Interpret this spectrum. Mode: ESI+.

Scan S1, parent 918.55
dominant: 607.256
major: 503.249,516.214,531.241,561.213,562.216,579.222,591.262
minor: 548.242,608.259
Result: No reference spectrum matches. Formula: undetermined. Observed at 10.2 min.

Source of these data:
Source: Euphorbiaceae
MS platform: Q-Exactive Plus
Preparation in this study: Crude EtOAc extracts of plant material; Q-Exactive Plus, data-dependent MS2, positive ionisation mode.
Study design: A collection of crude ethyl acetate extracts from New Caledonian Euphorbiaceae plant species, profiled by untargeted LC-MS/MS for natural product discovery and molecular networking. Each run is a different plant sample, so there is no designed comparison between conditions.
Setting: New Caledonia
Method: Q-Exactive Plus, ddMS2, positive mode
Material: plant crude extract
Extract: ethyl acetate
Dataset: New Caledonian Euphorbiaceae part1
